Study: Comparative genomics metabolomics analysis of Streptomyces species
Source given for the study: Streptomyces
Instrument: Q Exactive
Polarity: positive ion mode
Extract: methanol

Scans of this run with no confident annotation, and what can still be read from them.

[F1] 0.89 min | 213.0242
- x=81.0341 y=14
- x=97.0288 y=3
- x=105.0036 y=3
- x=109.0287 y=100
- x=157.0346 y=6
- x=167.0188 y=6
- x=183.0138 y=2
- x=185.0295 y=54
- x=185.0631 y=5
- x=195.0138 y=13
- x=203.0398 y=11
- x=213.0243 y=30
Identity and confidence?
Neutral losses: H2O to 195.0138, CO to 185.0295.

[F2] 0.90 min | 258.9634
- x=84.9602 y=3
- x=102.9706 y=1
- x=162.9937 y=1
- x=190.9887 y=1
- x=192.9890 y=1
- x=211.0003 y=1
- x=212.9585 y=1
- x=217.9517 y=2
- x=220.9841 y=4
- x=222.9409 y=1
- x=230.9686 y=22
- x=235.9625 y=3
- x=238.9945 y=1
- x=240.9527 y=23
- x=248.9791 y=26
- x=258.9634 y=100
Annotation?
Likely inorganic or metal-containing ion.

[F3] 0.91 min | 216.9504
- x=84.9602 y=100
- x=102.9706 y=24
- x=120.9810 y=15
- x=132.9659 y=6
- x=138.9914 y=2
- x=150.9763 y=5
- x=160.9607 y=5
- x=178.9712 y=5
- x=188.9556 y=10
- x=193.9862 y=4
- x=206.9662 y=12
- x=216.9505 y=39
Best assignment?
Likely inorganic or metal-containing ion.

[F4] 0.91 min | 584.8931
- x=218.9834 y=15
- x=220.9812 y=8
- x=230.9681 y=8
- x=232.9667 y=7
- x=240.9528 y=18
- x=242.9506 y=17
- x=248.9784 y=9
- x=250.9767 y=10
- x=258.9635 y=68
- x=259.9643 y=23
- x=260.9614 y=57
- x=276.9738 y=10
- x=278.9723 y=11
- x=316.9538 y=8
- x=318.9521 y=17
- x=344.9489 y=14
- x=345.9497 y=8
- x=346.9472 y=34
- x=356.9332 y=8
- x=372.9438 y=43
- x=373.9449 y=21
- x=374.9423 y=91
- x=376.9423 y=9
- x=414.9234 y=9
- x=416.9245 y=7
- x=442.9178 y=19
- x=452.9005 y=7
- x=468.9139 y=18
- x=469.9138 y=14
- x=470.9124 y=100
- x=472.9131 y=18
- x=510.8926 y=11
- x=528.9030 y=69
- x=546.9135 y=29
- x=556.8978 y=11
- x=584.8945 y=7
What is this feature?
Likely inorganic or metal-containing ion.

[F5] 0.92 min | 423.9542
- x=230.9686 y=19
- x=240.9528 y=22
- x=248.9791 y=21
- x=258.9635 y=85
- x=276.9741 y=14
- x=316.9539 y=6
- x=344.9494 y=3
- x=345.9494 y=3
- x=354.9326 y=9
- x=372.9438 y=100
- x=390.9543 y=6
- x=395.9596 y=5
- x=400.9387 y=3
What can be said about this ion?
Likely inorganic or metal-containing ion.

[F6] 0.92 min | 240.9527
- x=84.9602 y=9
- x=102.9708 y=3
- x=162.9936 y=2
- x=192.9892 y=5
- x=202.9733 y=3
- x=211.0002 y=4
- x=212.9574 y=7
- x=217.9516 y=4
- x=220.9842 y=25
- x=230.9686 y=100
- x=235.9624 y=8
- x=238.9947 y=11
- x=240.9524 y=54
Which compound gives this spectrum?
Likely inorganic or metal-containing ion.

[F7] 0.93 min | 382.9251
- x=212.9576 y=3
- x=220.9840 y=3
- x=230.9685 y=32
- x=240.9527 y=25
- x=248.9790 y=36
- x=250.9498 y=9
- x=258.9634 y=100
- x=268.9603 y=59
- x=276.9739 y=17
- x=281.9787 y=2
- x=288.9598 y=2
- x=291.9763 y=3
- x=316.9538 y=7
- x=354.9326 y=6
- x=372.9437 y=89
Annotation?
Likely inorganic or metal-containing ion.

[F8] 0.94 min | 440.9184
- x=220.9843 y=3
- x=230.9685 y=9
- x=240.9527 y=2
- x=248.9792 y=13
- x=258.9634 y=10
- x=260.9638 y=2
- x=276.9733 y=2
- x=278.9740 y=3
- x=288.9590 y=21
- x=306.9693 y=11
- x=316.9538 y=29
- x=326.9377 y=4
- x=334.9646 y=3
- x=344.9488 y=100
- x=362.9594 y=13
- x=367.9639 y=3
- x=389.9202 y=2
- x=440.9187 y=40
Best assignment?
Likely inorganic or metal-containing ion.

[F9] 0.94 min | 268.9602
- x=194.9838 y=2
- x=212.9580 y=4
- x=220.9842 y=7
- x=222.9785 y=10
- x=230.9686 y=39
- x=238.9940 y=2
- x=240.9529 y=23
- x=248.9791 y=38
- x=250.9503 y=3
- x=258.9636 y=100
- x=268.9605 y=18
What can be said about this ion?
Likely inorganic or metal-containing ion.

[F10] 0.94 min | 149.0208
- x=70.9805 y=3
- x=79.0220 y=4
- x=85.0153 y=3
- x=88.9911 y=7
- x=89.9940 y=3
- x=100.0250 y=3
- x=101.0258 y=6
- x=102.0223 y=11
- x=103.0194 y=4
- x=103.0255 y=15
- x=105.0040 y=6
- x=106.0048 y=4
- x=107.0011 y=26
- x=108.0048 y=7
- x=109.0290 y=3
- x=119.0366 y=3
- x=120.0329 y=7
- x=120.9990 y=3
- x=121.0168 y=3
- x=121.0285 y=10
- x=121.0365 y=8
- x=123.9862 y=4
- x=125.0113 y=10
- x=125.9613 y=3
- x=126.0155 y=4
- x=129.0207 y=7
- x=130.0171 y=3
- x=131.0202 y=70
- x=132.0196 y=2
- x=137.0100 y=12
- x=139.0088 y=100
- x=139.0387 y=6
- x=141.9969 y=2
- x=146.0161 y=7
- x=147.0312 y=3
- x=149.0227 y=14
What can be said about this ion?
Ion formula C6H6NaO3+; adduct and structure open. Another ion of the same compound would help confirm this. Some main peaks are unassigned, so the spectrum may be mixed.

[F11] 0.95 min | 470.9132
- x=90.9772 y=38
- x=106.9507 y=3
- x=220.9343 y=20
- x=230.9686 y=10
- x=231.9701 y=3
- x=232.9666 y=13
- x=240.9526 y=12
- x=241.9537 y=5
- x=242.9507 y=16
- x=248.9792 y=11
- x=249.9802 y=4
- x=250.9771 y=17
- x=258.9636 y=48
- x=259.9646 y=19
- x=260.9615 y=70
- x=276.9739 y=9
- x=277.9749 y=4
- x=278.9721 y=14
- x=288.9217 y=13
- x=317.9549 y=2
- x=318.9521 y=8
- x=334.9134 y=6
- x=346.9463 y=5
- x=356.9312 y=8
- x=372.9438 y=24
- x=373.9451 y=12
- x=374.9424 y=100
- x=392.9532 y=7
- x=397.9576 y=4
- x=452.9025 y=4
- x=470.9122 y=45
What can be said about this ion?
Likely inorganic or metal-containing ion.

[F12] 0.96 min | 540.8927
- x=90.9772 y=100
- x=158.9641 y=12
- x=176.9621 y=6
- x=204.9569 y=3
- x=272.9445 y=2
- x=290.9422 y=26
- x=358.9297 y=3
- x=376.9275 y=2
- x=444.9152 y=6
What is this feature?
Likely inorganic or metal-containing ion.

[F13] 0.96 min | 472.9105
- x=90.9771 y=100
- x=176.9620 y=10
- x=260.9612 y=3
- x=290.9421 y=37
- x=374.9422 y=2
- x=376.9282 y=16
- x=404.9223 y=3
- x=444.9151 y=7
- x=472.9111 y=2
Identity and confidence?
Likely inorganic or metal-containing ion.

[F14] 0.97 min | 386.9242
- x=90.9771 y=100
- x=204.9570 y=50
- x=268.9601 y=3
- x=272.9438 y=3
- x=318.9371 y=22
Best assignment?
Likely inorganic or metal-containing ion.

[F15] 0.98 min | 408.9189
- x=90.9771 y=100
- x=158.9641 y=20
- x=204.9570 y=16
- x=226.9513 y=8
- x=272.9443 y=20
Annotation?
Likely inorganic or metal-containing ion.
